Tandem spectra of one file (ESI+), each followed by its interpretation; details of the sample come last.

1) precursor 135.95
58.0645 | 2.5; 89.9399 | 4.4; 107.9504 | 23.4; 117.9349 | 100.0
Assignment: Likely inorganic or metal-containing ion. Confidence 0.80. tR 1724 s.

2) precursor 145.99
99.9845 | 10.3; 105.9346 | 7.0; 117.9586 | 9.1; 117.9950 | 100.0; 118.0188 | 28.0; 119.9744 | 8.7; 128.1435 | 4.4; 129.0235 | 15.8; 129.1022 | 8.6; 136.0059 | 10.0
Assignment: No confident match or formula. tR 1837 s.

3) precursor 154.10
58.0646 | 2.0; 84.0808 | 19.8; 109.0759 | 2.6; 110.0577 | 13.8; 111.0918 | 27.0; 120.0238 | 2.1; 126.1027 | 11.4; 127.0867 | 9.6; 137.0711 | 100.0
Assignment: No confident match or formula. tR 1685 s.

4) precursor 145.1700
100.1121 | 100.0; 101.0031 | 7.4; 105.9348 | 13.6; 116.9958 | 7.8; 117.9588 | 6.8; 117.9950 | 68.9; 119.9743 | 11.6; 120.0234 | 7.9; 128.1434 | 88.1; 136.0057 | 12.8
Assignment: No annotation. tR 1717 s.

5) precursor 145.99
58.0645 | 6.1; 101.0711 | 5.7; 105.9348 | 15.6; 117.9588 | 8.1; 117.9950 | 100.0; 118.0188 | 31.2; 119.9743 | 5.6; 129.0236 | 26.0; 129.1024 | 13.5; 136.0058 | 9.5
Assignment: No confident match or formula. tR 1614 s.

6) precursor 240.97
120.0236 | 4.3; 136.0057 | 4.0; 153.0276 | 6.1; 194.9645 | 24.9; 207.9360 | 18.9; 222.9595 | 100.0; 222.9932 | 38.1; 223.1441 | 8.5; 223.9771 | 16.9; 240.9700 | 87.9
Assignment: Likely inorganic or metal-containing ion. Confidence 0.80. tR 1726 s.

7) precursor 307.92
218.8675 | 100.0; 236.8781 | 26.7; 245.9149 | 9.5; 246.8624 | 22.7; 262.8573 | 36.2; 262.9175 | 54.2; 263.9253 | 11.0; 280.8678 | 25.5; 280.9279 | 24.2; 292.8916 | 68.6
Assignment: Likely inorganic or metal-containing ion. Confidence 0.80. tR 1833 s.

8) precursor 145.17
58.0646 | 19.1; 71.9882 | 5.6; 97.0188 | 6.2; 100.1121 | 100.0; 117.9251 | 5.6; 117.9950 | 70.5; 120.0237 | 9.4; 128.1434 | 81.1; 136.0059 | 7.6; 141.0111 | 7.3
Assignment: Not annotated. tR 1594 s.

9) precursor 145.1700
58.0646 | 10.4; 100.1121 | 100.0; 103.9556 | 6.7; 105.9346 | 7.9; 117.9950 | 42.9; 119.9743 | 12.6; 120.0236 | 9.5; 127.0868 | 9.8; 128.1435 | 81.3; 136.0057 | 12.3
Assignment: Unassigned. tR 1760 s.

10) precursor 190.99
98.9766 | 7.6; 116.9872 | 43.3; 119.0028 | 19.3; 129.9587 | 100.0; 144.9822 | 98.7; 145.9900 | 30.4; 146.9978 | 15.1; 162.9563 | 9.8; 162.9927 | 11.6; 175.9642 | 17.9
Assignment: Likely inorganic or metal-containing ion. Confidence 0.80. tR 1671 s.

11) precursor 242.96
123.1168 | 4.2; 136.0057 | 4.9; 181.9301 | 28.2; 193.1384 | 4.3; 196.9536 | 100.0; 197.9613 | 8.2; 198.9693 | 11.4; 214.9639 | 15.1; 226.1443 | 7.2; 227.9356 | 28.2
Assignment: Probably not a sample metabolite as such: iron adduct ion, FeC7H7O6+. Confidence 0.52. tR 1712 s.

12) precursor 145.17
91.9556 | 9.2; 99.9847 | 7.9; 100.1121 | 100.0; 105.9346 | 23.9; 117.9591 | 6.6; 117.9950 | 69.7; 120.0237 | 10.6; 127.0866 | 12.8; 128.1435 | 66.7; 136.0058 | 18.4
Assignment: No annotation. tR 1827 s.

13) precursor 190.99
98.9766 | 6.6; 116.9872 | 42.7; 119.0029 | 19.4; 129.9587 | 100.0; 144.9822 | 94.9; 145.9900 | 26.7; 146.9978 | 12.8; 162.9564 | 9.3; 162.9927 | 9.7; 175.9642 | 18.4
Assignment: Likely inorganic or metal-containing ion. Confidence 0.80. tR 1775 s.

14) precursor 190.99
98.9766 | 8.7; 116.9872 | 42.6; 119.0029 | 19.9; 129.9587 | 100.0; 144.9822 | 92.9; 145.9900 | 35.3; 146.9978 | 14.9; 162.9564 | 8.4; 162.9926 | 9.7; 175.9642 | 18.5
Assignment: Likely inorganic or metal-containing ion. Confidence 0.80. tR 1739 s.

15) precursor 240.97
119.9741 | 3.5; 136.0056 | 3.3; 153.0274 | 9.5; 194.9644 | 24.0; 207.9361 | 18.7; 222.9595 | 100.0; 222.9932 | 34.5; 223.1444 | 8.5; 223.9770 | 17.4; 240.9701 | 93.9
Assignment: Likely inorganic or metal-containing ion. Confidence 0.80. tR 1604 s.

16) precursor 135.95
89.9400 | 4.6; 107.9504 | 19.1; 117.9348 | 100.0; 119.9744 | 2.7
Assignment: Likely inorganic or metal-containing ion. Confidence 0.80. tR 1648 s.

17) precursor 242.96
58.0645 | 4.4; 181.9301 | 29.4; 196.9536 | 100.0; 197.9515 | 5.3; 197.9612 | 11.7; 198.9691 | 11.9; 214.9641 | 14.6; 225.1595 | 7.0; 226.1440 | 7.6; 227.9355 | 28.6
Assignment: Likely inorganic or metal-containing ion. Confidence 0.80. tR 1818 s.

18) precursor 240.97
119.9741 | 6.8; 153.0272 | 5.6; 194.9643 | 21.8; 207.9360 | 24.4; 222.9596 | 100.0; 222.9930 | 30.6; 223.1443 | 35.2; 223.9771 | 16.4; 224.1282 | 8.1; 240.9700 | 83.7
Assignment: Likely inorganic or metal-containing ion. Confidence 0.80. tR 1832 s.

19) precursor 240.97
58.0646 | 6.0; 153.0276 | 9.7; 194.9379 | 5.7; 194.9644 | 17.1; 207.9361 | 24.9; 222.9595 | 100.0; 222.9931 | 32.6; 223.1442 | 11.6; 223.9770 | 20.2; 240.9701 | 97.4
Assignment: Likely inorganic or metal-containing ion. Confidence 0.80. tR 1637 s.

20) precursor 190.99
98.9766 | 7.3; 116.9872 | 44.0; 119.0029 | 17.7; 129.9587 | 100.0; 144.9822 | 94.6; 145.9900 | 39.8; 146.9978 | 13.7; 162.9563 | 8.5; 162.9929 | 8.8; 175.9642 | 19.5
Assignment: Likely inorganic or metal-containing ion. Confidence 0.80. tR 1809 s.

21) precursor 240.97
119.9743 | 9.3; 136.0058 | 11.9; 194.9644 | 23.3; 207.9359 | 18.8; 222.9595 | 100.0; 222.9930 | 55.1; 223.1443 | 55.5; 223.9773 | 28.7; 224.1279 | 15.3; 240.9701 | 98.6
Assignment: Likely inorganic or metal-containing ion. Confidence 0.80. tR 1693 s.

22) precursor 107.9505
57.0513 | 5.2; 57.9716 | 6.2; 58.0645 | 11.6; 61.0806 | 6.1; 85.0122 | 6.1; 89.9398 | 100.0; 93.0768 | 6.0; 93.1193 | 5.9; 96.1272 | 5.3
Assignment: Unknown. tR 1749 s.

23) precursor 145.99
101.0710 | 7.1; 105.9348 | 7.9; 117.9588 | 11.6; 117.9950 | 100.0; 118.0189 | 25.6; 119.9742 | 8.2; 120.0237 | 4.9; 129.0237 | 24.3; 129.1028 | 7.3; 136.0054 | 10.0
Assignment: Unassigned. tR 1657 s.

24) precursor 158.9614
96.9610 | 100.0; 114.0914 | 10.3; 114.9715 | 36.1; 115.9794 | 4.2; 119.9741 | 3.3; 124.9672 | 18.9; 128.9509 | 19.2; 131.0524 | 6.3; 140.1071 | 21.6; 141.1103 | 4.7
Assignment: Likely inorganic or metal-containing ion. Confidence 0.80. tR 1688 s.

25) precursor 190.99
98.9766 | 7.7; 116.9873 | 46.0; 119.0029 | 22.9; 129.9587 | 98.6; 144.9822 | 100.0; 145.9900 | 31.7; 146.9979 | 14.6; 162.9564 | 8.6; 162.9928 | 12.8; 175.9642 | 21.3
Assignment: Likely inorganic or metal-containing ion. Confidence 0.80. tR 1636 s.

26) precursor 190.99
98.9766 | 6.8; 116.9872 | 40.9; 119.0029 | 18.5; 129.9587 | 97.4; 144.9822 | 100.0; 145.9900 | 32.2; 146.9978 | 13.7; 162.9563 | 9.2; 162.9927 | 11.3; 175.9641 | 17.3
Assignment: Likely inorganic or metal-containing ion. Confidence 0.80. tR 1601 s.

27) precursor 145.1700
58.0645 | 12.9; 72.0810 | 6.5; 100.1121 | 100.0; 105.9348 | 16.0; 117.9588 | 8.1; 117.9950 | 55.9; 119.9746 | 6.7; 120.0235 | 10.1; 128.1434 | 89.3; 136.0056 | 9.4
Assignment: No annotation. tR 1653 s.

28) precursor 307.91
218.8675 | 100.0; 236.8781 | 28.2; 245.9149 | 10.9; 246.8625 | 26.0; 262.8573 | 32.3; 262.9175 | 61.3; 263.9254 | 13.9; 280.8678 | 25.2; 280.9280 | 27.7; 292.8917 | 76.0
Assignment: Likely inorganic or metal-containing ion. Confidence 0.80. tR 1629 s.

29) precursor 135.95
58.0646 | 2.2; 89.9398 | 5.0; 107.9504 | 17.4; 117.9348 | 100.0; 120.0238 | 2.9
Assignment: Likely inorganic or metal-containing ion. Confidence 0.80. tR 1803 s.

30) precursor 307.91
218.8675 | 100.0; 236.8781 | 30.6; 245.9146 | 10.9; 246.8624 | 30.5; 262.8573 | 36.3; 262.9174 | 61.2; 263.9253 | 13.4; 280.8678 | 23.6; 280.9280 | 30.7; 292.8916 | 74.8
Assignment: Likely inorganic or metal-containing ion. Confidence 0.80. tR 1731 s.

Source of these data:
Source given for the study: environmental samples
Instrument: LTQ Orbitrap Velos Pro
Preparation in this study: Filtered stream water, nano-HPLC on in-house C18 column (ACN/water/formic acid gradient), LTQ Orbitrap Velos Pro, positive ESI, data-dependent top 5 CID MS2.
Time: day 14
Material: stream water
Setting: West Elk stream
Health: hydraulic fracturing unimpacted
Treatment: DBNPA biocide
Microcosm type: biotic
Study: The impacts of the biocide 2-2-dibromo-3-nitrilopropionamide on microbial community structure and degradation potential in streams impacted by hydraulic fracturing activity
Tags: DBNPA, small molecule, bromine, stream water, fracking, metabolite
